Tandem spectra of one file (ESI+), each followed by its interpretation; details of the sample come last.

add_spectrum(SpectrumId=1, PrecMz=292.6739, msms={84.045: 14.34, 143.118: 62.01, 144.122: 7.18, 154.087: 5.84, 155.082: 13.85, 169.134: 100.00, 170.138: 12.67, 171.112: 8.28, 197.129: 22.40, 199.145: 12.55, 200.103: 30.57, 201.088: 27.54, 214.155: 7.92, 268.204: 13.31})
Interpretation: Low-mass fragments fit 84.045 C4H6NO+. No formula scored well. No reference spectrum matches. Elutes at 150 s.

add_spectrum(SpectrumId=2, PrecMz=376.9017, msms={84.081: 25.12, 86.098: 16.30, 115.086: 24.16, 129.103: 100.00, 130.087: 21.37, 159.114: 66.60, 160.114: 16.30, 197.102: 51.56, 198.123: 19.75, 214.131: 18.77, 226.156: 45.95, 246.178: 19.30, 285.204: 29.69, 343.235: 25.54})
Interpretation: Low-mass fragments fit 129.103 C6H13N2O+, 115.086 C5H11N2O+, 84.081 C5H10N+. Often a marker: 84.081 (lysine or pipecolate immonium); isomers are possible. No formula scored well. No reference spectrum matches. Elutes at 158 s.

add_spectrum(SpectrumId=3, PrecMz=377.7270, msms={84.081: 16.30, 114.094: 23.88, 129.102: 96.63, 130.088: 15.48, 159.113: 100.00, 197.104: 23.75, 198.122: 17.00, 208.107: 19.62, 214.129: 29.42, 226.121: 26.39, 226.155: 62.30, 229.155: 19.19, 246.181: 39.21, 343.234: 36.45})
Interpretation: Low-mass fragments fit 84.081 C5H10N+. Often a marker: 84.081 (lysine or pipecolate immonium); isomers are possible. No formula scored well. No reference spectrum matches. Elutes at 160 s.

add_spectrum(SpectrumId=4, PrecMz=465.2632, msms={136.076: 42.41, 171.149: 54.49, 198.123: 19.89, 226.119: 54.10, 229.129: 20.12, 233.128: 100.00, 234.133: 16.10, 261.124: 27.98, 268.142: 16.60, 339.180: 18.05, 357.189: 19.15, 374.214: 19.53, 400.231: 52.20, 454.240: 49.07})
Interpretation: Low-mass fragments fit 171.149 C9H19N2O+, 136.076 C8H10NO+. Often a marker: 136.076 (tyrosine immonium); isomers are possible. No formula scored well. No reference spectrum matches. Elutes at 161 s.

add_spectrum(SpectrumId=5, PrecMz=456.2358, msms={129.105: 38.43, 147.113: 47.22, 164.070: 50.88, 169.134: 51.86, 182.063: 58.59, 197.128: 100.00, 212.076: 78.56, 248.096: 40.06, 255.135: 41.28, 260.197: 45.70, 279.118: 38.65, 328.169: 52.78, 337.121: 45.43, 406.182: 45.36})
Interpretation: Low-mass fragments fit 169.134 C9H17N2O+. No formula scored well. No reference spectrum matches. Elutes at 165 s.

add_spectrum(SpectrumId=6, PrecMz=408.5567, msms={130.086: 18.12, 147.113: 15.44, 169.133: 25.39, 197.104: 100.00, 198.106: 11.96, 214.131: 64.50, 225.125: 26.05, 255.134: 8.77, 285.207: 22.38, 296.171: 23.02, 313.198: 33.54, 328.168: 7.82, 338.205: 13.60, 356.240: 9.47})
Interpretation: Low-mass fragments fit 147.113 C6H15N2O2+. No formula scored well. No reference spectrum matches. Elutes at 168 s.

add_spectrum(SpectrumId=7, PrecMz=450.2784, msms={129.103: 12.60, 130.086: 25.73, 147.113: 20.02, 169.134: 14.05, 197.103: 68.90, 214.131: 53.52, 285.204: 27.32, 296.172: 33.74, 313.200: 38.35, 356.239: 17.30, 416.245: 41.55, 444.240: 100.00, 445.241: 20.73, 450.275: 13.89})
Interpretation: Low-mass fragments fit 169.134 C9H17N2O+, 130.086 C6H12NO2+, 129.103 C6H13N2O+. No formula scored well. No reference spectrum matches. Elutes at 170 s.

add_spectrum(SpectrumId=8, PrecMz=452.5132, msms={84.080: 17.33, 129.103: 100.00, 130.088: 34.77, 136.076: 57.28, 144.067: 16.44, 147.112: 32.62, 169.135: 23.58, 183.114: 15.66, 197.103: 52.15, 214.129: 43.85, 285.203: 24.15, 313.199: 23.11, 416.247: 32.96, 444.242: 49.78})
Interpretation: Low-mass fragments fit 147.112 C6H15N2O2+, 136.076 C8H10NO+, 84.080 C5H10N+. Often a marker: 136.076 (tyrosine immonium), 84.080 (lysine or pipecolate immonium); isomers are possible. No formula scored well. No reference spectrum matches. Elutes at 173 s.

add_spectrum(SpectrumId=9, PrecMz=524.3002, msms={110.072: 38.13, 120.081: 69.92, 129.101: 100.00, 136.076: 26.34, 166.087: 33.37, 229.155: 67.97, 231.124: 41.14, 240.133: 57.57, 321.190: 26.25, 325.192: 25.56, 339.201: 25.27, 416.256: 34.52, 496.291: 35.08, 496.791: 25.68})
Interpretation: Low-mass fragments fit 166.087 C9H12NO2+, 136.076 C8H10NO+, 120.081 C8H10N+. Often a marker: 136.076 (tyrosine immonium), 120.081 (phenylalanine immonium); isomers are possible. No formula scored well. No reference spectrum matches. Elutes at 175 s.

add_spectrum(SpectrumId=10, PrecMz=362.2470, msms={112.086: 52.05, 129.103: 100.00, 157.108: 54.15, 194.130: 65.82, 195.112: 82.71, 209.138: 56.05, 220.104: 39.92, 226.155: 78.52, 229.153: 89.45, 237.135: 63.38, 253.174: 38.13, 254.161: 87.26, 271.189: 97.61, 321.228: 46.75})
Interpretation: Low-mass fragments fit 157.108 C6H13N4O+, 129.103 C6H13N2O+. No formula scored well. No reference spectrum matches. Elutes at 176 s.

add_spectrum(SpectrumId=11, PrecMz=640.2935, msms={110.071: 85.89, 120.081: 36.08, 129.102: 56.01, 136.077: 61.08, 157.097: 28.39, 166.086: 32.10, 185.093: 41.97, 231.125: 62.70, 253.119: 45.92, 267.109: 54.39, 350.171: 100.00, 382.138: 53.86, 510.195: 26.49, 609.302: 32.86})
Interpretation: Low-mass fragments fit 157.097 C7H13N2O2+, 120.081 C8H10N+. Often a marker: 120.081 (phenylalanine immonium); isomers are possible. No formula scored well. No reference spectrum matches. Elutes at 177 s.

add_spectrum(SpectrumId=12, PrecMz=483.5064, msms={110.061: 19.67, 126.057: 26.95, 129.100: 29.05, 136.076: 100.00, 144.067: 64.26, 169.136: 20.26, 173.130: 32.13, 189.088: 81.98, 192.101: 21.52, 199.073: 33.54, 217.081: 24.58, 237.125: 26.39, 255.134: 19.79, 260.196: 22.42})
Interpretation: Low-mass fragments fit 136.076 C8H10NO+. Often a marker: 136.076 (tyrosine immonium); isomers are possible. No formula scored well. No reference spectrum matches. Elutes at 181 s.

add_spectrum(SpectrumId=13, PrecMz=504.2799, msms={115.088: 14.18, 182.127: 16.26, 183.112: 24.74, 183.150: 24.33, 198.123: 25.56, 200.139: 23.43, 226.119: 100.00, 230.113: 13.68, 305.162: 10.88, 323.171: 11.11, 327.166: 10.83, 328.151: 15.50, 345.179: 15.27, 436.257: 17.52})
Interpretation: No formula scored well. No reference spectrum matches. Elutes at 181 s.

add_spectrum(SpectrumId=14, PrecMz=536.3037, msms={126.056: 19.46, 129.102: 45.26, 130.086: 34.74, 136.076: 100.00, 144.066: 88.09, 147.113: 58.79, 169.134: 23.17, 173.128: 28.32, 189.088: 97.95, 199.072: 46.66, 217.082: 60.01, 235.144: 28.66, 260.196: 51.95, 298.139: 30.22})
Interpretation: Low-mass fragments fit 147.113 C6H15N2O2+, 144.066 C6H10NO3+, 136.076 C8H10NO+, 130.086 C6H12NO2+. Often a marker: 136.076 (tyrosine immonium); isomers are possible. No formula scored well. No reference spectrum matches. Elutes at 183 s.

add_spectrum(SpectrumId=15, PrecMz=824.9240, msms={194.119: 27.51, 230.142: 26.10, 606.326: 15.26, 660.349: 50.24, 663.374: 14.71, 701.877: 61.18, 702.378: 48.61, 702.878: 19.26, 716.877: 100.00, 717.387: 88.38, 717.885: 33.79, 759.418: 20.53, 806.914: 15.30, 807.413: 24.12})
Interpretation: Mass differences fit H2O to 806.914. No formula scored well. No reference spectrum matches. Elutes at 183 s.

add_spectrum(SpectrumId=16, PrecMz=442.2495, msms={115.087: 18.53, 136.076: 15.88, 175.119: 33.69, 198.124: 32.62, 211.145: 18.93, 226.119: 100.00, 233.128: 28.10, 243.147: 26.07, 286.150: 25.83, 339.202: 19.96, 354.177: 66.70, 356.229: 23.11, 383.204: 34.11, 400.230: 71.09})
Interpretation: Low-mass fragments fit 136.076 C8H10NO+, 115.087 C5H11N2O+. Often a marker: 136.076 (tyrosine immonium); isomers are possible. No formula scored well. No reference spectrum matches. Elutes at 186 s.

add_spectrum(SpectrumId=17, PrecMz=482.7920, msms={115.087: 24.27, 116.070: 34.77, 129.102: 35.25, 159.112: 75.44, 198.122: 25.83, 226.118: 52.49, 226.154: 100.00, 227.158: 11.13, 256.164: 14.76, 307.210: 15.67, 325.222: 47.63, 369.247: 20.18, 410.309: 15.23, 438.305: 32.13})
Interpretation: Low-mass fragments fit 116.070 C5H10NO2+, 115.087 C5H11N2O+. No formula scored well. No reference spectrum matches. Elutes at 189 s.

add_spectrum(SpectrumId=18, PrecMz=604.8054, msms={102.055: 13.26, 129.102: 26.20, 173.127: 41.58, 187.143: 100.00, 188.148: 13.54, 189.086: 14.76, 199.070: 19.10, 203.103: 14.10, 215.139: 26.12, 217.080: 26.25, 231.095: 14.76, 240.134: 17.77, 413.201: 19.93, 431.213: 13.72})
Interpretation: Low-mass fragments fit 102.055 C4H8NO2+. No formula scored well. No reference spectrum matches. Elutes at 189 s.

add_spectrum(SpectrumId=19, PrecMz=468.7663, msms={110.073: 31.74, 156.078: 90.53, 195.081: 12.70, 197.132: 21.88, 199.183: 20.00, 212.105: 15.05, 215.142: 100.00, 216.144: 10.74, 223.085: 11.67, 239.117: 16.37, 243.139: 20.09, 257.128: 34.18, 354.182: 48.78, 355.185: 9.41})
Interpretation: No formula scored well. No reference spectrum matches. Elutes at 192 s.

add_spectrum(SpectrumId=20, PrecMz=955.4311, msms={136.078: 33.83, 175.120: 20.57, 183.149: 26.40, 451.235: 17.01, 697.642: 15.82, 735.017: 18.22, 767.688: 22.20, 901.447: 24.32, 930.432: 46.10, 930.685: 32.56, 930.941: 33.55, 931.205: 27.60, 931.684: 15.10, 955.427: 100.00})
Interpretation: Best ion formula, uncertain: C50H60N8NaO10+. This ion alone may not settle the call. Elutes at 197 s.

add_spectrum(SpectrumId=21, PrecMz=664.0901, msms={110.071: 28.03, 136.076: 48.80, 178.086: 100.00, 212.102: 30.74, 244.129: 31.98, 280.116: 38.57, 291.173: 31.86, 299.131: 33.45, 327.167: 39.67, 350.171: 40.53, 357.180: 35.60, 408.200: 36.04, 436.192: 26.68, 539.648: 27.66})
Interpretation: Low-mass fragments fit 136.076 C8H10NO+, 110.071 C5H8N3+. Often a marker: 136.076 (tyrosine immonium), 110.071 (histidine immonium); isomers are possible. No formula scored well. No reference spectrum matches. Elutes at 200 s.

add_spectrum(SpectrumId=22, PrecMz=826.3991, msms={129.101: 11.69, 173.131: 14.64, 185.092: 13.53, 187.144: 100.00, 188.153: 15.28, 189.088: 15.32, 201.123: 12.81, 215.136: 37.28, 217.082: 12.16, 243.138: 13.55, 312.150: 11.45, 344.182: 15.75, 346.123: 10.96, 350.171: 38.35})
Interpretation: No formula scored well. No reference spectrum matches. Elutes at 201 s.

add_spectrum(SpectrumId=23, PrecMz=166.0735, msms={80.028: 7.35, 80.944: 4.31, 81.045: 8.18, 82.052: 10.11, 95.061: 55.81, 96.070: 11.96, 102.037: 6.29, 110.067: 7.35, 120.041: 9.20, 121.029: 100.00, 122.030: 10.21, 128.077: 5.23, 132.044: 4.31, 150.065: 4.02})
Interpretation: Low-mass fragments fit 95.061 C5H7N2+, 81.045 C4H5N2+. No formula scored well. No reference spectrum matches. Elutes at 202 s.

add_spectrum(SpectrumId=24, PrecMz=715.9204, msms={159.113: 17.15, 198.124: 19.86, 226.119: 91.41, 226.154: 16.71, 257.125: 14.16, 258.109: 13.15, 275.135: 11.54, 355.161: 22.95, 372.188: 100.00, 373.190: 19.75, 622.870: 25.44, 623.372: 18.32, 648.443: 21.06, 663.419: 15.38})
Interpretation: Low-mass fragments fit 159.113 C7H15N2O2+. No formula scored well. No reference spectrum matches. Elutes at 202 s.

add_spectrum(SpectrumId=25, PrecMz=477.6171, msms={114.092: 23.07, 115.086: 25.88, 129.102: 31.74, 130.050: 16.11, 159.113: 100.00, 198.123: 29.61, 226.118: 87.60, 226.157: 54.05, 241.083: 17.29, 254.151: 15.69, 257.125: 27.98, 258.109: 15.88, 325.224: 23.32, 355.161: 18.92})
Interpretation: Low-mass fragments fit 159.113 C7H15N2O2+, 130.050 C5H8NO3+, 115.086 C5H11N2O+, 114.092 C6H12NO+. No formula scored well. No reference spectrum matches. Elutes at 204 s.

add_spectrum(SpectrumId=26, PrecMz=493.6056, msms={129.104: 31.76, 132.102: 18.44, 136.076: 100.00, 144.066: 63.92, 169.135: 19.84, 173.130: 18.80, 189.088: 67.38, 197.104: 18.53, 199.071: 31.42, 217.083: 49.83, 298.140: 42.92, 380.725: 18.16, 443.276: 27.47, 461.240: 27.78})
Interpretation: Low-mass fragments fit 144.066 C6H10NO3+, 136.076 C8H10NO+, 132.102 C6H14NO2+. Often a marker: 136.076 (tyrosine immonium); isomers are possible. No formula scored well. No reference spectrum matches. Elutes at 207 s.

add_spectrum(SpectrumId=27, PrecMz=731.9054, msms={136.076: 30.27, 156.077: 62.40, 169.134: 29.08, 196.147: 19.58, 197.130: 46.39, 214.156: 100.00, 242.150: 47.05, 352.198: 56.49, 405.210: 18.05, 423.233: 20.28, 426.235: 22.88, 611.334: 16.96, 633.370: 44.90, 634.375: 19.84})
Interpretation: Low-mass fragments fit 169.134 C9H17N2O+, 136.076 C8H10NO+. Often a marker: 136.076 (tyrosine immonium); isomers are possible. No formula scored well. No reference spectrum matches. Elutes at 207 s.

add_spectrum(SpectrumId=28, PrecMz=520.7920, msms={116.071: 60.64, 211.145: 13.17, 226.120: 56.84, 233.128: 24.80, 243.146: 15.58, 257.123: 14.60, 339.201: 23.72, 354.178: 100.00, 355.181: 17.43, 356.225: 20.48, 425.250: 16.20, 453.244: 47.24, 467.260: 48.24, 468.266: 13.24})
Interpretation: Low-mass fragments fit 116.071 C5H10NO2+. No formula scored well. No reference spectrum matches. Elutes at 210 s.

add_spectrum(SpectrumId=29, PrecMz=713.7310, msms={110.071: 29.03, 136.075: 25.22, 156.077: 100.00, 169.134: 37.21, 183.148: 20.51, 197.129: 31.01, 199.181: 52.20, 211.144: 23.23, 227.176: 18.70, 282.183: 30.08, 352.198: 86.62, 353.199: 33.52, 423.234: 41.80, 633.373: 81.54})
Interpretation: Low-mass fragments fit 169.134 C9H17N2O+, 156.077 C6H10N3O2+, 110.071 C5H8N3+. Often a marker: 110.071 (histidine immonium); isomers are possible. No formula scored well. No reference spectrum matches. Elutes at 215 s.

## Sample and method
Organism: Homo sapiens
Mass spectrometer: maXis
Study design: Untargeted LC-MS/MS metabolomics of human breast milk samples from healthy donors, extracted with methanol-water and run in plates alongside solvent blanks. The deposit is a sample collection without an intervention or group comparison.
Sample metadata: extract: methanol-water (4:1); material: breast milk; clinical group: healthy; method: positive ESI, C18 RP-UPLC, maXis Impact, 10 uL injection
Accession: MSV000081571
